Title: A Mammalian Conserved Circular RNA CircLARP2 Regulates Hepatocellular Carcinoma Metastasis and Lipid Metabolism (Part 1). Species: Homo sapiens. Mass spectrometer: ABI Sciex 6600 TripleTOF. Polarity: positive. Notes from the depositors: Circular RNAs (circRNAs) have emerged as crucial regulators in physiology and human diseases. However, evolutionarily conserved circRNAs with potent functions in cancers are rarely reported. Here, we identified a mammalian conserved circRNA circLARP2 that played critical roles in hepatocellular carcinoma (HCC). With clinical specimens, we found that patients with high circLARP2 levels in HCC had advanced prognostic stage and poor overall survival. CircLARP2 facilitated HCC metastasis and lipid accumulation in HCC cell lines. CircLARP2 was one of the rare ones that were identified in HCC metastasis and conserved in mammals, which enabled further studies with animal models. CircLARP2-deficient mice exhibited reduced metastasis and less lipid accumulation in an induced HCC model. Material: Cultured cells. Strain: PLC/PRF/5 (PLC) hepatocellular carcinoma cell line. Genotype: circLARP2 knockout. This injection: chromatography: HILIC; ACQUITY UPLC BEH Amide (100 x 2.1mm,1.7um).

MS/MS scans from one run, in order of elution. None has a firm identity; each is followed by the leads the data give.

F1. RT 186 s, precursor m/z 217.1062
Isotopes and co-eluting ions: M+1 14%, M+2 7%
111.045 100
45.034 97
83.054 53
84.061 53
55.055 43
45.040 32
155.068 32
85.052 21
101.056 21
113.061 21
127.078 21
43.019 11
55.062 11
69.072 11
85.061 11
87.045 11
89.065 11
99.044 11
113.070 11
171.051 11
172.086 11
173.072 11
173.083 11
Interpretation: Tentative composition C10H17O5+. Some main peaks are unassigned, so the spectrum may be mixed.

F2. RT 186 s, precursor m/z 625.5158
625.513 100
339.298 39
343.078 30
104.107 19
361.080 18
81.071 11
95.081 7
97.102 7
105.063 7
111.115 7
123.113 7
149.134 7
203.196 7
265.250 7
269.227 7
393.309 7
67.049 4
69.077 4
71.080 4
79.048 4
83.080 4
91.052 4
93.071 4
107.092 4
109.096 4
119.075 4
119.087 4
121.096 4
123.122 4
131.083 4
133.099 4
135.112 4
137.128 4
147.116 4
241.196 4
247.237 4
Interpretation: Tentative composition C41H69O4+. This scan alone may not settle the call.

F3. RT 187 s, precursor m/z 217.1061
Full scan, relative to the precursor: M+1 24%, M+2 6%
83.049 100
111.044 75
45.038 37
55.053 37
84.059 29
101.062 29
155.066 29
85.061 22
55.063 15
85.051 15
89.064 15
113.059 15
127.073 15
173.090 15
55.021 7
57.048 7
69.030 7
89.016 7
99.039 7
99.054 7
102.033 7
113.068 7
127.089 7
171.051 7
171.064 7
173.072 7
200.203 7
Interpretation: Tentative composition C10H17O5+.
Ranked candidates for C10H16O5 [M+H]+: Lactone G (AA-DEG), O=C1CCCCC(=O)OCCOCCO1: 34%; other: 66%
Fragment ions: 55.053 C4H7+ (loss of C6H10O5); 83.049 C5H7O+ (loss of C5H10O4); 111.044 C6H7O2+ (loss of C4H10O3); 113.059 C6H9O2+ (loss of C4H8O3); 171.064 C8H11O4+ (loss of C2H6O)

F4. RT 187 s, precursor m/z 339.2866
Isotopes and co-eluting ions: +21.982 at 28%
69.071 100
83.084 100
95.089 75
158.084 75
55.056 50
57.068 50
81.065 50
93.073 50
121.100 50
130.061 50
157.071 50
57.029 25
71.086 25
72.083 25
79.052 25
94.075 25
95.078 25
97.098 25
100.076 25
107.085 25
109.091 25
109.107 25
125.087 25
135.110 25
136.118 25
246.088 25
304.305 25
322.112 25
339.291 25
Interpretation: Tentative composition C21H39O3+. This scan alone may not settle the call. Some main peaks are unassigned, so the spectrum may be mixed.

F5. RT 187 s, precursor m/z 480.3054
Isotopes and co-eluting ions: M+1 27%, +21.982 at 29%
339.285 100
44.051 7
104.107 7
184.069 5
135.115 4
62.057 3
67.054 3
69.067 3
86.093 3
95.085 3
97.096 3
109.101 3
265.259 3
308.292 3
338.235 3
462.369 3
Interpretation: Ion formula C23H47NO7P+; adduct and structure open. This scan alone may not settle the call.

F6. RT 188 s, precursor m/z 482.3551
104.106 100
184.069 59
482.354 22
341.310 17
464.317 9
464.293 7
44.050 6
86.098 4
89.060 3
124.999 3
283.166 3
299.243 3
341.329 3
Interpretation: Likely the lipid LPC O-16:0 (C24H52NO6P, [M+H]+). This scan alone may not settle the call. The spectrum may be mixed.
Fragment ions: 44.050 C2H6N+; 86.098 C5H12N+; 104.106 C5H14NO+; 482.354 C24H53NO6P+ precursor

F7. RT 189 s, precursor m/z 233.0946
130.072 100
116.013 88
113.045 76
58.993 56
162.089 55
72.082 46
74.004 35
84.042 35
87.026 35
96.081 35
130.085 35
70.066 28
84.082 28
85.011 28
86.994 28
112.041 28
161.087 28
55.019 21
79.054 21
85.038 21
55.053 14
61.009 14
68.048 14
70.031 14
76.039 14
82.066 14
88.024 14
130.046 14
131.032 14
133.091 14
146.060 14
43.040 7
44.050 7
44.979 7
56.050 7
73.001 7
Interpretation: C9H17N2O3S+; most likely C9H16N2O3S as [M+H]+. No structure assigned.
Ranked candidates for C9H16N2O3S [M+H]+: CCCC1NC(C(=O)NCC(=O)O)CS1 (in silico): 11%; CC(C)C1NC(C(=O)NCC(=O)O)CS1 (in silico): 4%; other: 85%
Fragment ions: 44.050 C2H6N+ (loss of C7H11NO3S); 44.979 CHS+ (loss of C8H16N2O3); 55.053 C4H7+ (loss of C5H10N2O3S); 56.050 C3H6N+ (loss of C6H11NO3S); 61.009 C2H5S+ (loss of C7H12N2O3); 68.048 C4H6N+ (loss of C5H11NO3S); 70.066 C4H8N+ (loss of C5H9NO3S); 72.082 C4H10N+ (loss of C5H7NO3S); 76.039 C2H6NO2+ (loss of C7H11NOS); 79.054 C6H7+ (loss of C3H10N2O3S); 82.066 C5H8N+ (loss of C4H9NO3S); 84.082 C5H10N+ (loss of C4H7NO3S); 85.011 C4H5S+ (loss of C5H12N2O3); 87.026 C4H7S+ (loss of C5H10N2O3); 96.081 C6H10N+ (loss of C3H7NO3S); 130.085 C6H12NO2+ (loss of C3H5NOS); 146.060 C9H8NO+ (loss of H9NO2S)

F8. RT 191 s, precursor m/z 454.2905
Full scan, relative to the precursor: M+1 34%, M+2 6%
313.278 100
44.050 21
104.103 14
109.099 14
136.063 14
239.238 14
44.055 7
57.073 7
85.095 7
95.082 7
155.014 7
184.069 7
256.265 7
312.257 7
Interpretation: Ion formula C21H45NO7P+; adduct and structure open. Some main peaks are unassigned, so the spectrum may be mixed.
